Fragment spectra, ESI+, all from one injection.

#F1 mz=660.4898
(89.0598 : 100) C4H9O2+;(133.0860 : 54) C6H13O3+;(57.0704 : 19) C4H9+;(85.1014 : 16) C6H13+;(71.0859 : 16) C5H11+;
(177.1123 : 12) C8H17O4+;(87.0442 : 8) C4H7O2+;(117.0912 : 7) C6H13O2+;(90.0631 : 4)
Identity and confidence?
Tentatively CCCCCCCCCCOCCOCCOCCOCCOCCOCCOCCOCCOCCOCCOCCO or a related isomer (C32H66O12, [M+NH4]+). (p = 0.60). Elutes at 5.1 min.
Candidates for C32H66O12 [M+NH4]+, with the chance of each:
  60% CCCCCCCCCCOCCOCCOCCOCCOCCOCCOCCOCCOCCOCCOCCO
  40% not listed

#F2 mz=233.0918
(58.0656 : 100) C3H8N+ loss of C9H5NO3;(73.0287 : 75) C3H5O2+ loss of C9H8N2O;(59.0690 : 38);(188.0918 : 37);(215.0816 : 29) C12H11N2O2+ loss of H2O;
(81.0338 : 26) C5H5O+ loss of C7H8N2O2;(233.0923 : 26) C12H13N2O3+ (precursor);(217.1072 : 22);(203.1278 : 12);(214.2441 : 12);
(111.0440 : 11) C6H7O2+ loss of C6H6N2O;(108.0444 : 9) C6H6NO+ loss of C6H7NO2;(173.0809 : 8);(138.0550 : 8) C7H8NO2+ loss of C5H5NO
Which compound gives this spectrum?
The ion is C12H13N2O3+. A better scan would help confirm this. (p = 0.92). Elutes at 4.4 min.

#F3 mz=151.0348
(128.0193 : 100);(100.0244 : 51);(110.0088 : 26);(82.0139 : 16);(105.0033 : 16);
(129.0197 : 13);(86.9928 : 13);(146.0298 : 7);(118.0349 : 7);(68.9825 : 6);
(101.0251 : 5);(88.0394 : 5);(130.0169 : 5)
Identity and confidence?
Probably not a sample metabolite as such: magnesium adduct ion, MgC5H7N2O2+. (p = 0.79). Elutes at 0.2 min.

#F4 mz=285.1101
(85.0286 : 100) C4H5O2+;(269.1359 : 35);(245.0696 : 19);(261.0420 : 19);(227.1283 : 14) C12H19O4+ loss of H3KO;
(106.0652 : 13);(60.0813 : 11);(262.0443 : 11);(227.0601 : 8);(263.0799 : 8);
(97.1012 : 7) C7H13+ loss of C5H9KO5;(69.0703 : 7) C5H9+;(107.0855 : 6) C8H11+ loss of C4H11KO5;(227.7944 : 6)
Annotation?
A weak lead: MG 9:1;O, C12H22O5, [M+K]+. This ion alone may not settle the call. (p = 0.76). Elutes at 2.8 min.

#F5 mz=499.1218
(250.0647 : 100);(156.0115 : 58) C6H6NO2S+ (piece *S(=O)(=O)c1ccc(N)cc1);(184.0870 : 23);(108.0444 : 13) C6H6NO+;(95.0604 : 13) C5H7N2+ (piece *Nc1ccccn1);
(251.0682 : 11);(92.0495 : 6) C6H6N+ (piece *c1ccc(N)cc1);(157.0071 : 4) C5H5N2O2S+ (piece *S(=O)(=O)Nc1ccccn1)
What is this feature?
[2M+H]+ of C11H11N3O2S, probably Sulfapyridine, Nc1ccc(S(=O)(=O)Nc2ccccn2)cc1. This ion alone may not settle the call. (p = 0.74). Elutes at 1.2 min.

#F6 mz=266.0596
(95.0604 : 100) C5H7N2+ loss of C6H5NO3S;(266.0595 : 37) C11H12N3O3S+ (precursor);(108.0445 : 23) C6H6NO+ loss of C5H6N2O2S;(141.0117 : 18) C5H5N2OS+ loss of C6H7NO2;(172.0063 : 15) C6H6NO3S+ loss of C5H6N2;
(124.0395 : 14) C6H6NO2+ loss of C5H6N2OS;(168.0681 : 12) C11H8N2+•;(94.0526 : 6);(159.0224 : 5) C5H7N2O2S+ loss of C6H5NO;(200.0814 : 5) C11H10N3O+ loss of H2O2S;
(164.2126 : 5);(78.0029 : 4);(56.9948 : 4)
What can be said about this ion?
Tentatively 3-amino-4-hydroxy-N-pyridin-2-ylbenzenesulfonamide, Nc1cc(S(=O)(=O)Nc2ccccn2)ccc1O or a related isomer (C11H11N3O3S, [M+H]+). (p = 0.51). Elutes at 1.0 min.
Candidates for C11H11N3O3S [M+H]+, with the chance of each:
  30% 4-amino-3-hydroxy-N-pyridin-2-ylbenzenesulfonamide, Nc1ccc(S(=O)(=O)Nc2ccccn2)cc1O
  29% 3-amino-4-hydroxy-N-pyridin-2-ylbenzenesulfonamide, Nc1cc(S(=O)(=O)Nc2ccccn2)ccc1O
  41% not listed

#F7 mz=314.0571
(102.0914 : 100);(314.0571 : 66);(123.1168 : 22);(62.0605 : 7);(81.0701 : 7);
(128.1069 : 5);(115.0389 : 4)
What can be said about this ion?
The ion is C13H13N3NaO3S+. This ion alone may not settle the call. Elutes at 1.4 min.

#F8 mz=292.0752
(292.0752 : 100) C13H14N3O3S+ (precursor);(198.0219 : 75) C8H8NO3S+ loss of C5H6N2;(134.0601 : 67) C8H8NO+ loss of C5H6N2O2S;(226.0976 : 55) C13H12N3O+ loss of H2O2S;(108.0445 : 35) C6H6NO+ loss of C7H8N2O2S;
(94.0527 : 28) C5H6N2+•;(95.0605 : 27) C5H7N2+ loss of C8H7NO3S;(129.0548 : 18) C6H9O3+ loss of C7H5N3S;(150.0553 : 11) C8H8NO2+ loss of C5H6N2OS;(199.0257 : 10);
(65.0392 : 10) C5H5+;(157.0068 : 9) C5H5N2O2S+ loss of C8H9NO;(162.0664 : 9) C8H8N3O+ loss of C5H6O2S;(227.1012 : 9)
What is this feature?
Tentatively CC(=O)Nc1ccc(S(=O)(=O)Nc2ccccn2)cc1 or a related isomer (C13H13N3O3S, [M+H]+). Class: Benzene and substituted derivatives. (p = 0.53). Elutes at 2.2 min.
Candidates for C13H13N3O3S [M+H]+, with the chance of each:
  49% CC(=O)Nc1ccc(S(=O)(=O)Nc2ccccn2)cc1
  51% not listed

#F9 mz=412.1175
(250.0646 : 100) C11H12N3O2S+ (piece *Nc1ccc(S(=O)(=O)Nc2ccccn2)cc1);(412.1176 : 51) C17H22N3O7S+ (precursor);(108.0444 : 50) C6H6NO+;(156.0114 : 23) C6H6NO2S+;(95.0604 : 22) C5H7N2+ (piece *Nc1ccccn1);
(318.0644 : 18) C12H16NO7S+ (piece *S(=O)(=O)c1ccc(NC2OC(CO)C(O)C(O)C2O)cc1);(93.0572 : 15) C6H7N+•;(292.0749 : 15) C13H14N3O3S+ loss of C4H8O4;(157.0068 : 14) C5H5N2O2S+ (piece *S(=O)(=O)Nc1ccccn1);(254.1027 : 13) C12H16NO5+ (piece *c1ccc(NC2OC(CO)C(O)C(O)C2O)cc1);
(124.0393 : 11) C6H6NO2+;(251.0675 : 11);(92.0495 : 11) C6H6N+;(122.0602 : 10) C7H8NO+
Identity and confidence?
[M+H]+ of C17H21N3O7S, probably O=S(=O)(Nc1ccccn1)c1ccc(NC2OC(CO)C(O)C(O)C2O)cc1. (p = 0.74). Elutes at 0.5 min.
Candidates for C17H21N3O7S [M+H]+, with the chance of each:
  74% O=S(=O)(Nc1ccccn1)c1ccc(NC2OC(CO)C(O)C(O)C2O)cc1
  26% not listed

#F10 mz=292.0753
(292.0752 : 100) C13H14N3O3S+ (precursor);(198.0220 : 86) C8H8NO3S+ loss of C5H6N2;(134.0601 : 50) C8H8NO+ loss of C5H6N2O2S;(226.0977 : 50) C13H12N3O+ loss of H2O2S;(108.0444 : 29) C6H6NO+ loss of C7H8N2O2S;
(95.0604 : 26) C5H7N2+ loss of C8H7NO3S;(94.0526 : 19) C5H6N2+•;(162.0663 : 9) C8H8N3O+ loss of C5H6O2S;(150.0551 : 7) C8H8NO2+ loss of C5H6N2OS;(199.0256 : 7);
(157.0067 : 7) C5H5N2O2S+ loss of C8H9NO;(227.1014 : 7);(93.0336 : 5) C6H5O+ loss of C7H9N3O2S;(65.0390 : 5) C5H5+
Which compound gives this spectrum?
[M+H]+ of C13H13N3O3S; best candidate, uncertain: CC(=O)Nc1ccc(S(=O)(=O)Nc2ccccn2)cc1. Class: Benzene and substituted derivatives. (p = 0.53). Elutes at 1.3 min.
Candidates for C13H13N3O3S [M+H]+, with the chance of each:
  53% CC(=O)Nc1ccc(S(=O)(=O)Nc2ccccn2)cc1
  47% not listed

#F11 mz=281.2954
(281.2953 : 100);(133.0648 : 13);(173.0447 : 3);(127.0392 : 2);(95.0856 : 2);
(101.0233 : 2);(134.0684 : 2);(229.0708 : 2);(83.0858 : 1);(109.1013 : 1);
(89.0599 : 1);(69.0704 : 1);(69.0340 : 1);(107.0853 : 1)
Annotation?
Low-mass fragments fit 109.1013 C8H13+, 95.0856 C7H11+, 83.0858 C6H11+, 69.0704 C5H9+, 69.0340 C4H5O+. Elutes at 5.1 min.

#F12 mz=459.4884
(230.2479 : 100) C14H32NO+;(231.2515 : 16);(58.0656 : 10) C3H8N+
Which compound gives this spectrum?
Ion formula probably C28H63N2O2+. (p = 0.71). Elutes at 4.3 min.

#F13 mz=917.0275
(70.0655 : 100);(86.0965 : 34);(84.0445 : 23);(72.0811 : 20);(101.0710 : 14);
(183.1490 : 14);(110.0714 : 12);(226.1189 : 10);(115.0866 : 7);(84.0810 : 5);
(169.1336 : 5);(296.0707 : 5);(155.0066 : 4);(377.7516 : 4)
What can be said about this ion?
Low-mass fragments fit 169.1336 C9H17N2O+, 115.0866 C5H11N2O+, 110.0714 C5H8N3+, 101.0710 C4H9N2O+, 86.0965 C5H12N+, 84.0810 C5H10N+, 84.0445 C4H6NO+, 72.0811 C4H10N+, 70.0655 C4H8N+. Elutes at 4.4 min.

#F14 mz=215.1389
(154.1228 : 100) C9H16NO+ loss of CH3NO2;(81.0337 : 60) C5H5O+ loss of C5H14N2O2;(80.0497 : 38) C5H6N+ loss of C5H13NO3;(172.1333 : 35) C9H18NO2+ loss of HNCO;(109.1013 : 20) C8H13+ loss of C2H6N2O3;
(137.0963 : 18) C9H13O+ loss of CH6N2O2;(155.0706 : 16) C8H11O3+ loss of C2H8N2;(80.9481 : 15);(173.0810 : 12);(155.1262 : 12);
(95.0855 : 10) C7H11+ loss of C3H8N2O3;(188.0708 : 10);(175.0866 : 10);(56.0500 : 9) C3H6N+ loss of C7H13NO3
Which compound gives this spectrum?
Ion formula probably C10H19N2O3+. (p = 0.86). Elutes at 2.4 min.
Candidates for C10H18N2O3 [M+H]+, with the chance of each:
  10% Dethiobiotin, CC1NC(=O)NC1CCCCCC(=O)O
  90% not listed

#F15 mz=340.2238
(308.1971 : 100) C16H26N3O3+ loss of CH4O;(340.2234 : 81) C17H30N3O4+ (precursor);(309.1995 : 16);(71.0495 : 14) C4H7O+;(290.1862 : 14) C16H24N3O2+ loss of CH6O2;
(114.0660 : 12) C4H8N3O+;(74.0967 : 11) C4H12N+;(205.0810 : 9);(197.1649 : 7) C11H21N2O+ loss of C6H9NO3;(59.0496 : 6) C3H7O+;
(67.0545 : 6) C5H7+;(90.9768 : 6);(237.9535 : 6);(94.0676 : 5)
What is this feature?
Ion formula probably C17H30N3O4+. (p = 0.50). Elutes at 3.1 min.

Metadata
Organism or sample type: Homo sapiens
Acquired on: Q Exactive
Material: human milk
